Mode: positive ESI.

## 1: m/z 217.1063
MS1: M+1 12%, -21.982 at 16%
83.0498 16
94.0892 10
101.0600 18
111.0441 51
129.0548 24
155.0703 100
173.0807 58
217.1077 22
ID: Ion C10H17O5+, likely [M+H]+ of C10H16O5; structure open. Estimated probability 0.81. Elutes at 87 s. Collision energy 35.
Peak assignments: 83.0498 C5H7O+ | 101.0600 C5H9O2+ | 111.0441 C6H7O2+ | 129.0548 C6H9O3+ (loss of C4H8O2) | 155.0703 C8H11O3+ (loss of C2H6O2) | 173.0807 C8H13O4+ (loss of C2H4O) | 217.1077 C10H17O5+ precursor
Ranked candidates: Lactone G (AA-DEG), O=C1CCCCC(=O)OCCOCCO1 as [M+H]+: 30% | bis(2-hydroxyethyl) hexanedioate, O=C(CCCCC(=O)OCCO)OCCO as [M+H-H2O]+: 17% | none of these: 53%

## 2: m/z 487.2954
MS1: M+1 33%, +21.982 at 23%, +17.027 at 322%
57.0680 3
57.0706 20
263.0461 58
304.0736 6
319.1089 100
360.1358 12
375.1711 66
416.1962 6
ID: Tentatively CC(C)(C)c1cc2c(c(C(C)(C)C)c1)OP(=O)(O)Oc1c(cc(C(C)(C)C)cc1C(C)(C)C)C2 (C29H43O4P, [M+H]+). Class: Organic phosphoric acids and derivatives. Estimated probability 0.52. Elutes at 94 s. Collision energy 35.
Peak assignments: 57.0706 C4H9+ | 263.0461 C13H12O4P+ | 319.1089 C17H20O4P+ | 375.1711 C21H28O4P+
Ranked candidates for C29H43O4P [M+H]+: CC(C)(C)c1cc2c(c(C(C)(C)C)c1)OP(=O)(O)Oc1c(cc(C(C)(C)C)cc1C(C)(C)C)C2: 52% | CC(C)(C)c1ccc2c(C(C)(C)C)c1Cc1c(C(C)(C)C)ccc(c1C(C)(C)C)OP(=O)(O)O2: 4% | COP1(=O)Oc2c(cc(C(C)(C)C)cc2C(C)(C)C)-c2cc(C(C)(C)C)cc(C(C)(C)C)c2O1: 4% | CC(C)(C)c1cc2c(c(C(C)(C)C)c1)Cc1c(cc(C(C)(C)C)cc1C(C)(C)C)OP(=O)(O)O2: 4% | none of these: 36%

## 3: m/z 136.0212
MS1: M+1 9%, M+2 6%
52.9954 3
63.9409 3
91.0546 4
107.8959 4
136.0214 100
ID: Ion formula probably C7H6NS+. Elutes at 70 s. Collision energy 35.

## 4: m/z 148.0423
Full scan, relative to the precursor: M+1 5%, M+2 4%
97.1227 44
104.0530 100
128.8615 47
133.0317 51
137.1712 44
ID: Ion C5H10NO2S+, likely [M+H]+ of C5H9NO2S; structure open. Elutes at 131 s. Collision energy 35.

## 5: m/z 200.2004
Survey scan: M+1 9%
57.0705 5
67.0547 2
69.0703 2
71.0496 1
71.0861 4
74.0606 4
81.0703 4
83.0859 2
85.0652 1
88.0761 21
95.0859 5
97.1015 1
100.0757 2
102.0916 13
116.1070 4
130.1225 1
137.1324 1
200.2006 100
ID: [M+H]+ of C12H25NO; probably Dodecanamide, CCCCCCCCCCCC(N)=O or a near isomer. Class: Fatty Acyls. Estimated probability 0.76. Elutes at 114 s. Collision energy 35.
Peak assignments: 57.0705 C4H9+ | 67.0547 C5H7+ | 69.0703 C5H9+ | 71.0496 C4H7O+ | 71.0861 C5H11+ | 74.0606 C3H8NO+ | 81.0703 C6H9+ | 83.0859 C6H11+ | 85.0652 C5H9O+ | 88.0761 C4H10NO+ | 95.0859 C7H11+ | 97.1015 C7H13+ | 100.0757 C5H10NO+ | 102.0916 C5H12NO+ (loss of C7H14) | 116.1070 C6H14NO+ (loss of C6H12) | 130.1225 C7H16NO+ (loss of C5H10) | 137.1324 C10H17+ (loss of C2H9NO) | 200.2006 C12H26NO+ precursor
Ranked candidates for C12H25NO [M+H]+: Dodecanamide, CCCCCCCCCCCC(N)=O: 76% | none of these: 24%

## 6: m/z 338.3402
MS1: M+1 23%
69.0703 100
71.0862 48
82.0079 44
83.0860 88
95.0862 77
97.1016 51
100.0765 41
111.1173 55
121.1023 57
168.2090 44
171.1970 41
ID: Likely the lipid FA 22:1 amide (C22H43NO, [M+H]+). Estimated probability 0.75. Elutes at 67 s. Collision energy 35.
Peak assignments: 69.0703 C5H9+ | 71.0862 C5H11+ | 83.0860 C6H11+ | 95.0862 C7H11+ | 97.1016 C7H13+ | 100.0765 C5H10NO+ | 111.1173 C8H15+

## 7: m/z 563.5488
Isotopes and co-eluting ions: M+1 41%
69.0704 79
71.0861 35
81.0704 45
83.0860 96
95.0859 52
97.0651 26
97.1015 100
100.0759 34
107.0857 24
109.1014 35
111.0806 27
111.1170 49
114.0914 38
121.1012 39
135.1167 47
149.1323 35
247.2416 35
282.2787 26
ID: The ion is C36H71N2O2+. A better scan would help confirm this. Estimated probability 0.98. Elutes at 106 s. Collision energy 35.
Peak assignments: 69.0704 C5H9+ | 71.0861 C5H11+ | 81.0704 C6H9+ | 83.0860 C6H11+ | 95.0859 C7H11+ | 97.0651 C6H9O+ | 97.1015 C7H13+ | 100.0759 C5H10NO+ | 107.0857 C8H11+ | 109.1014 C8H13+ | 111.0806 C7H11O+ | 111.1170 C8H15+ | 114.0914 C6H12NO+ | 121.1012 C9H13+ | 135.1167 C10H15+ | 149.1323 C11H17+ | 247.2416 C18H31+ | 282.2787 C18H36NO+

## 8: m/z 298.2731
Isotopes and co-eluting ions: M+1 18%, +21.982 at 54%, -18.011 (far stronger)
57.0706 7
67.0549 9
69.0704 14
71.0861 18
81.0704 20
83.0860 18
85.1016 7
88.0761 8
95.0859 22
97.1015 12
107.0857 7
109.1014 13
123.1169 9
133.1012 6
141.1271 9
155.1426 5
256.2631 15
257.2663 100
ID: Ion formula probably C18H36NO2+. Estimated probability 0.89. Elutes at 112 s. Collision energy 35.
Peak assignments: 57.0706 C4H9+ | 67.0549 C5H7+ | 69.0704 C5H9+ | 71.0861 C5H11+ | 81.0704 C6H9+ | 83.0860 C6H11+ | 85.1016 C6H13+ | 88.0761 C4H10NO+ | 95.0859 C7H11+ | 97.1015 C7H13+ | 107.0857 C8H11+ | 109.1014 C8H13+ | 123.1169 C9H15+ | 133.1012 C10H13+ | 141.1271 C9H17O+ | 155.1426 C10H19O+ | 256.2631 C16H34NO+ (loss of C2H2O)

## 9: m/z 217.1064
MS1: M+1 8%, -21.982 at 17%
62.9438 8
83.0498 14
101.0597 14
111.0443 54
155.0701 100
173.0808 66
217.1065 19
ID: Tentatively Lactone G (AA-DEG), O=C1CCCCC(=O)OCCOCCO1 or a related isomer (C10H16O5, [M+H]+). Estimated probability 0.61. Elutes at 63 s. Collision energy 35.
Peak assignments: 83.0498 C5H7O+ | 101.0597 C5H9O2+ | 111.0443 C6H7O2+ | 155.0701 C8H11O3+ (loss of C2H6O2) | 173.0808 C8H13O4+ (loss of C2H4O) | 217.1065 C10H17O5+ precursor
Ranked candidates for C10H16O5 [M+H]+: Lactone G (AA-DEG), O=C1CCCCC(=O)OCCOCCO1: 30% | none of these: 70%

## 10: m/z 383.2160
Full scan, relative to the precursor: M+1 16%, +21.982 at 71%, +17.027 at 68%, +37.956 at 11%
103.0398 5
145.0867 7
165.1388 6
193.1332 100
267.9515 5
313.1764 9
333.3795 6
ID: Candidate ion formulas, none certain: C19H31N2O6+ (82% of fragment height). Top candidate: [M+H]+ of C19H30N2O6. If C19H31N2O6+: assigned ions: 313.1764 C15H25N2O5+, 193.1332 C11H17N2O+, 165.1388 C10H17N2+, 145.0867 C7H13O3+, 103.0398 C4H7O3+. Elutes at 77 s. Collision energy 35.

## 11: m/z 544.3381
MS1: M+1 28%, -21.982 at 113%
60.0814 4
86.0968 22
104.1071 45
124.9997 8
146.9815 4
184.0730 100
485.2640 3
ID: A weak lead: LPC 20:4, C28H50NO7P, [M+H]+. Estimated probability 0.62. Elutes at 118 s. Collision energy 35.
Peak assignments: 60.0814 C3H10N+ | 86.0968 C5H12N+ | 104.1071 C5H14NO+ | 124.9997 C2H6O4P+ | 184.0730 C5H15NO4P+

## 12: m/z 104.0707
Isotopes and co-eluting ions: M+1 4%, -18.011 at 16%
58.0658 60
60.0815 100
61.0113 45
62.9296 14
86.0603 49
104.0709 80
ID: The ion is C4H10NO2+. Estimated probability 1.00. Elutes at 128 s. Collision energy 35.
Peak assignments: 58.0658 C3H8N+ (loss of CH2O2) | 60.0815 C3H10N+ (loss of CO2) | 86.0603 C4H8NO+ (loss of H2O) | 104.0709 C4H10NO2+ precursor
Ranked candidates: gamma-Butyrolactone, O=C1CCCO1 as [M+NH4]+: 23% | 1-amino-1-hydroxybutan-2-one, CCC(=O)C(N)O as [M+H]+: 4% | none of these: 73%

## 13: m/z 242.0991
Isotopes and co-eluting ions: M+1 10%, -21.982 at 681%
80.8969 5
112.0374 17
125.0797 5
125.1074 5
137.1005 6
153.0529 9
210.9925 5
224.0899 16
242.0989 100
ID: [M+Na]+ of C9H17NO5, probably pantothenic acid, CC(C)(CO)C(O)C(=O)NCCC(=O)O. Estimated probability 0.81. Elutes at 140 s. Collision energy 35.
Peak assignments: 112.0374 C3H7NNaO2+ | 153.0529 C6H10NaO3+ (loss of C3H7NO2) | 224.0899 C9H15NNaO4+ (loss of H2O) | 242.0989 C9H17NNaO5+ precursor
Ranked candidates for C9H17NO5 [M+Na]+: pantothenic acid, CC(C)(CO)C(O)C(=O)NCCC(=O)O: 81% | none of these: 19%

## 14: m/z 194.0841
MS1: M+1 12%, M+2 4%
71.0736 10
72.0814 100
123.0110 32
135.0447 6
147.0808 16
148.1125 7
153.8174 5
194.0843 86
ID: Ion formula probably C7H16NO3S+. Estimated probability 0.77. Elutes at 90 s. Collision energy 35.
Peak assignments: 72.0814 C4H10N+ | 123.0110 C3H7O3S+ (loss of C4H9N) | 194.0843 C7H16NO3S+ precursor

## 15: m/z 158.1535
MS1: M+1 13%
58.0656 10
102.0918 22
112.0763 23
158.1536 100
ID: The ion is C9H20NO+. Estimated probability 0.92. Elutes at 83 s. Collision energy 35.
Peak assignments: 58.0656 C3H8N+ | 102.0918 C5H12NO+ (loss of C4H8) | 158.1536 C9H20NO+ precursor
Ranked candidates for C9H19NO [M+H]+: 2-[methyl(3-methylbut-3-enyl)amino]propan-1-ol, C=C(C)CCN(C)C(C)CO: 7% | 4-(3-methylbut-3-enylamino)butan-1-ol, C=C(C)CCNCCCCO: 4% | none of these: 89%

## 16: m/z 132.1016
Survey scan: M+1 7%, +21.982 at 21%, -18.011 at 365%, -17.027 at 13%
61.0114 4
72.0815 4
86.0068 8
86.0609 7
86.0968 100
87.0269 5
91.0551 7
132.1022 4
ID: Tentatively Leucine, CC(C)CC(N)C(=O)O or a related isomer (C6H13NO2, [M+H]+). Class: Carboxylic acids and derivatives. Estimated probability 0.53. Elutes at 124 s. Collision energy 35.
Peak assignments: 86.0609 C4H8NO+ (loss of C2H6O) | 86.0968 C5H12N+ (loss of CH2O2) | 132.1022 C6H14NO2+ precursor
Ranked candidates for C6H13NO2 [M+H]+: Leucine, CC(C)CC(N)C(=O)O: 53% | Isoleucine, CCC(C)C(N)C(=O)O: 9% | none of these: 38%

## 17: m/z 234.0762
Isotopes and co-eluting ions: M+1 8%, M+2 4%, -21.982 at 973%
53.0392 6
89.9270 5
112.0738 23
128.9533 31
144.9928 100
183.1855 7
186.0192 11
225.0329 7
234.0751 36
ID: Tentatively C[N+](C)(CCO)CCCS(=O)(=O)[O-] (C7H17NO4S, [M+Na]+). Class: Organic sulfonic acids and derivatives. Estimated probability 0.51. Elutes at 80 s. Collision energy 35.
Peak assignments: 53.0392 C4H5+ | 112.0738 C4H11NNaO+ | 144.9928 C3H6NaO3S+ (loss of C4H11NO) | 234.0751 C7H17NNaO4S+ precursor
Ranked candidates for C7H17NO4S [M+Na]+: C[N+](C)(CCO)CCCS(=O)(=O)[O-]: 51% | none of these: 49%

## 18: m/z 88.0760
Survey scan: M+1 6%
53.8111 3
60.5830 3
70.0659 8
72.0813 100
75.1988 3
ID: The ion is C4H10NO+. Elutes at 140 s. Collision energy 35.

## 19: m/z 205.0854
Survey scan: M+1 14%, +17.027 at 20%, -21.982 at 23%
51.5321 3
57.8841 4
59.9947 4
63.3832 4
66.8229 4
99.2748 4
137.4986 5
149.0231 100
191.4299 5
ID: The ion is C12H13O3+. A better scan would help confirm this. Estimated probability 0.98. Elutes at 67 s. Collision energy 35.
Peak assignments: 149.0231 C8H5O3+ (loss of C4H8)
Ranked candidates for C12H14O4 [M+H-H2O]+: Diethyl phthalate, CCOC(=O)c1ccccc1C(=O)OCC: 25% | Monobutyl phthalate, CCCCOC(=O)c1ccccc1C(=O)O: 3% | none of these: 72%

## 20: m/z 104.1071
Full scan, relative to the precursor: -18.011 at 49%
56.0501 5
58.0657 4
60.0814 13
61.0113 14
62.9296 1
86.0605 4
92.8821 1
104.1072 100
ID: The ion is C5H14NO+. Possibly formed in the source. Estimated probability 1.00. Elutes at 121 s. Collision energy 35.
Peak assignments: 56.0501 C3H6N+ (loss of C2H8O) | 58.0657 C3H8N+ (loss of C2H6O) | 60.0814 C3H10N+ (loss of C2H4O) | 104.1072 C5H14NO+ precursor

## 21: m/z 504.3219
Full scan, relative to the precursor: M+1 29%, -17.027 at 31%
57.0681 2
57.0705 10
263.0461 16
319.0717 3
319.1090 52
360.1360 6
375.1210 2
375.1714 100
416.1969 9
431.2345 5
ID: Tentatively CC(C)(C)c1cc2c(c(C(C)(C)C)c1)OP(=O)(O)Oc1c(cc(C(C)(C)C)cc1C(C)(C)C)C2 (C29H43O4P, [M+NH4]+). Estimated probability 0.60. Elutes at 90 s. Collision energy 35.
Peak assignments: 57.0705 C4H9+ | 263.0461 C13H12O4P+ | 319.1090 C17H20O4P+ | 375.1714 C21H28O4P+ | 431.2345 C25H36O4P+ (loss of C4H11N)
Ranked candidates for C29H43O4P [M+NH4]+: CC(C)(C)c1cc2c(c(C(C)(C)C)c1)OP(=O)(O)Oc1c(cc(C(C)(C)C)cc1C(C)(C)C)C2: 60% | none of these: 40%

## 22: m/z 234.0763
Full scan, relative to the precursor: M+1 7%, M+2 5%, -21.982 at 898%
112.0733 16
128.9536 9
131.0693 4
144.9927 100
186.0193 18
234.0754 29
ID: Ion formula probably C7H17NNaO4S+. Estimated probability 0.68. Elutes at 137 s. Collision energy 35.
Peak assignments: 112.0733 C4H11NNaO+ | 144.9927 C3H6NaO3S+ (loss of C4H11NO) | 234.0754 C7H17NNaO4S+ precursor
Ranked candidates for C7H17NO4S [M+Na]+: C[N+](C)(CCO)CCCS(=O)(=O)[O-]: 29% | none of these: 71%

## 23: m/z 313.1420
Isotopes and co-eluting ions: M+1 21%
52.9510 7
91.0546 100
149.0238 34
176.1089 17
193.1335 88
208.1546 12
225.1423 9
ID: Tentatively Benzyl butyl phthalate, CCCCOC(=O)c1ccccc1C(=O)OCc1ccccc1 or a related isomer (C19H20O4, [M+H]+). A better scan would help confirm this. Estimated probability 0.61. Elutes at 70 s. Collision energy 35.
Peak assignments: 91.0546 C7H7+ | 149.0238 C8H5O3+
Ranked candidates for C19H20O4 [M+H]+: Benzyl butyl phthalate, CCCCOC(=O)c1ccccc1C(=O)OCc1ccccc1: 61% | 4-O-benzyl 1-O-butyl benzene-1,4-dicarboxylate, CCCCOC(=O)c1ccc(C(=O)OCc2ccccc2)cc1: 3% | 4-(5-phenylpentoxycarbonyl)benzoic acid, O=C(O)c1ccc(C(=O)OCCCCCc2ccccc2)cc1: 3% | none of these: 33%

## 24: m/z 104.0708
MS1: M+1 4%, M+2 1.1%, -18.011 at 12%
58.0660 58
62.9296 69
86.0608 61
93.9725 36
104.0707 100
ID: Ion formula probably C4H10NO2+. Estimated probability 0.51. Elutes at 73 s. Collision energy 35.
Peak assignments: 58.0660 C3H8N+ (loss of CH2O2) | 86.0608 C4H8NO+ (loss of H2O) | 104.0707 C4H10NO2+ precursor
Ranked candidates for C4H9NO2 [M+H]+: 1-amino-1-hydroxybutan-2-one, CCC(=O)C(N)O: 16% | none of these: 84%

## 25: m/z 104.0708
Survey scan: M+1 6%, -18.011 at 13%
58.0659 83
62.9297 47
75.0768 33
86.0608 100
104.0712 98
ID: Ion formula probably C4H10NO2+. Estimated probability 0.70. Elutes at 97 s. Collision energy 35.
Peak assignments: 58.0659 C3H8N+ (loss of CH2O2) | 86.0608 C4H8NO+ (loss of H2O) | 104.0712 C4H10NO2+ precursor

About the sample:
Species: Mus musculus
Acquired on: Thermo Q Exactive Orbitrap
Material: placenta
Method: HILIC, polarity switching, 13C-glucose tracing
Genotype: Akita (diabetic dam)
Sample: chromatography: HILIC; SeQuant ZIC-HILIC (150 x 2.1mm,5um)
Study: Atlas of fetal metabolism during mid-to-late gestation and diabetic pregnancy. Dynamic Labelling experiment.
